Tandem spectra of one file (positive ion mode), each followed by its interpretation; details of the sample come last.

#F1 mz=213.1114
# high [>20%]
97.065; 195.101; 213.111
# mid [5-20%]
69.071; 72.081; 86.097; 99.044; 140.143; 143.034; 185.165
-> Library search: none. No confident formula. Precursor loses H2O to 195.101. Fragments with one fitting formula: 99.044 C5H7O2+, 97.065 C6H9O+, 72.081 C4H10N+, 69.071 C5H9+. tR 20.2 min.

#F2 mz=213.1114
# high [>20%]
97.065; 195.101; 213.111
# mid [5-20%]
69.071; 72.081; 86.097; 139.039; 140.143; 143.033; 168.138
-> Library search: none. No confident formula. Precursor loses H2O to 195.101. Fragments with one fitting formula: 97.065 C6H9O+, 72.081 C4H10N+, 69.071 C5H9+. tR 20.3 min.

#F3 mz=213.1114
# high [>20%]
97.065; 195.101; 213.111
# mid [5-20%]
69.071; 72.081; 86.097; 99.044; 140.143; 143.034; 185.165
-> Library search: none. No confident formula. Precursor loses H2O to 195.101. Fragments with one fitting formula: 99.044 C5H7O2+, 97.065 C6H9O+, 72.081 C4H10N+, 69.071 C5H9+. tR 20.3 min.

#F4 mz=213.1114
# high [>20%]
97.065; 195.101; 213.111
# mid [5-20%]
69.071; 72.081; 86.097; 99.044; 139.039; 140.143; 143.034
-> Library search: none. No confident formula. Precursor loses H2O to 195.101. Fragments with one fitting formula: 99.044 C5H7O2+, 97.065 C6H9O+, 72.081 C4H10N+, 69.071 C5H9+. tR 20.3 min.

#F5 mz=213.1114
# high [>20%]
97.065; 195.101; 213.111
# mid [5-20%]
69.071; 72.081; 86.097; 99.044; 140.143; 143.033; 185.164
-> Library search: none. No confident formula. Precursor loses H2O to 195.101. Fragments with one fitting formula: 99.044 C5H7O2+, 97.065 C6H9O+, 72.081 C4H10N+, 69.071 C5H9+. tR 20.3 min.

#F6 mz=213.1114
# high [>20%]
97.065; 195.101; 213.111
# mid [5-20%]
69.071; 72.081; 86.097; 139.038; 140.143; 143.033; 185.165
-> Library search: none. No confident formula. Precursor loses H2O to 195.101. Fragments with one fitting formula: 97.065 C6H9O+, 72.081 C4H10N+, 69.071 C5H9+. tR 20.4 min.

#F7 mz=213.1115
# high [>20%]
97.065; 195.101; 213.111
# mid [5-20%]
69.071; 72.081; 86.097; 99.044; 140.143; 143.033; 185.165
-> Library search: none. No confident formula. Precursor loses H2O to 195.101. Fragments with one fitting formula: 99.044 C5H7O2+, 97.065 C6H9O+, 72.081 C4H10N+, 69.071 C5H9+. tR 20.4 min.

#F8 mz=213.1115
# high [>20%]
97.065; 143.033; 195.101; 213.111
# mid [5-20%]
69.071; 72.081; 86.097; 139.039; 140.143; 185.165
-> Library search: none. No confident formula. Precursor loses H2O to 195.101. Fragments with one fitting formula: 139.039 C7H7O3+, 97.065 C6H9O+, 72.081 C4H10N+, 69.071 C5H9+. tR 20.5 min.

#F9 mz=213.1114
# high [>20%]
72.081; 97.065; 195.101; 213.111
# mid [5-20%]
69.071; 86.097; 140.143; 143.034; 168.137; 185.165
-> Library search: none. No confident formula. Precursor loses H2O to 195.101. Fragments with one fitting formula: 97.065 C6H9O+, 72.081 C4H10N+, 69.071 C5H9+. tR 20.5 min.

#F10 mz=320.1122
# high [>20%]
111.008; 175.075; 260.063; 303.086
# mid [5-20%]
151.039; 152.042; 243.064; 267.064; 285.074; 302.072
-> Likely formula C16H14O6 ([M+NH4]+, ion C16H18NO6+). This scan alone may not settle the call. tR 20.5 min.
Possible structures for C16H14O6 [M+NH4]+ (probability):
- CC1(O)CC(=O)c2c(Cc3cc(O)cc(=O)o3)cccc2O1: 0.19
- EM18, CC1(O)CC(=O)c2c(O)cccc2C1c1cc(=O)cc(O)o1: 0.15
- other: 0.66
Peaks:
- 111.008 = C5H3O3+
- 151.039 = C8H7O3+
- 175.075 = C11H11O2+
- 243.064 = C14H11O4+
- 267.064 = C16H11O4+
- 285.074 = C16H13O5+
- 303.086 = C16H15O6+

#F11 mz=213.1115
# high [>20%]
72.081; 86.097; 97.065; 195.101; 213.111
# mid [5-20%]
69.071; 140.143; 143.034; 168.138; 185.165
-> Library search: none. No confident formula. Precursor loses H2O to 195.101. Fragments with one fitting formula: 97.065 C6H9O+, 72.081 C4H10N+, 69.071 C5H9+. tR 20.5 min.

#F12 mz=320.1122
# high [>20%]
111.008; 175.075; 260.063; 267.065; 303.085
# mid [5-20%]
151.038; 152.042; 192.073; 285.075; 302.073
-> Likely formula C16H14O6 ([M+NH4]+, ion C16H18NO6+). This scan alone may not settle the call. tR 20.5 min.
Possible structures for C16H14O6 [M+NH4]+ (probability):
- CC1(O)CC(=O)c2c(Cc3cc(O)cc(=O)o3)cccc2O1: 0.19
- EM18, CC1(O)CC(=O)c2c(O)cccc2C1c1cc(=O)cc(O)o1: 0.15
- other: 0.66
Peaks:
- 111.008 = C5H3O3+
- 151.038 = C8H7O3+
- 175.075 = C11H11O2+
- 267.065 = C16H11O4+
- 285.075 = C16H13O5+
- 303.085 = C16H15O6+

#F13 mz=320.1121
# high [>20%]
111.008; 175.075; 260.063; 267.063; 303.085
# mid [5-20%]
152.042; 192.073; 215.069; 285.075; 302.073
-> Likely formula C16H14O6 ([M+NH4]+, ion C16H18NO6+). tR 20.5 min.
Possible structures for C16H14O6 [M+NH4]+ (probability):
- EM18, CC1(O)CC(=O)c2c(O)cccc2C1c1cc(=O)cc(O)o1: 0.11
- CC1(O)CC(=O)c2c(Cc3cc(O)cc(=O)o3)cccc2O1: 0.10
- Mutactin, Cc1cc(O)c2c(c1-c1cc(O)cc(=O)o1)CC(O)CC2=O: 0.04
- other: 0.75
Peaks:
- 111.008 = C5H3O3+
- 175.075 = C11H11O2+
- 215.069 = C13H11O3+
- 267.063 = C16H11O4+
- 285.075 = C16H13O5+
- 303.085 = C16H15O6+

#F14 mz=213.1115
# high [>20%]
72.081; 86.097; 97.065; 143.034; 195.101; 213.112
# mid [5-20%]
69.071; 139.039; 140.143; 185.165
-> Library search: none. No confident formula. Precursor loses H2O to 195.101. Fragments with one fitting formula: 139.039 C7H7O3+, 97.065 C6H9O+, 72.081 C4H10N+, 69.071 C5H9+. tR 20.5 min.

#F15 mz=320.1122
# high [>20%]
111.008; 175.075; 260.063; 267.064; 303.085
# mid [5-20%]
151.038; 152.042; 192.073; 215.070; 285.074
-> Likely formula C16H14O6 ([M+NH4]+, ion C16H18NO6+). tR 20.5 min.
Possible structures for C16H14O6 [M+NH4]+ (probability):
- EM18, CC1(O)CC(=O)c2c(O)cccc2C1c1cc(=O)cc(O)o1: 0.11
- CC1(O)CC(=O)c2c(Cc3cc(O)cc(=O)o3)cccc2O1: 0.10
- Mutactin, Cc1cc(O)c2c(c1-c1cc(O)cc(=O)o1)CC(O)CC2=O: 0.04
- other: 0.75
Peaks:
- 111.008 = C5H3O3+
- 151.038 = C8H7O3+
- 175.075 = C11H11O2+
- 215.070 = C13H11O3+
- 267.064 = C16H11O4+
- 285.074 = C16H13O5+
- 303.085 = C16H15O6+

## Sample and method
Organism or sample type: Streptomyces coelicolor
Acquired on: Diones UltiMate 3000
Preparation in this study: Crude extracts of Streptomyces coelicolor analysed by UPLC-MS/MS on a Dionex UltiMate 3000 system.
Dataset: Streptomyces data August 2019
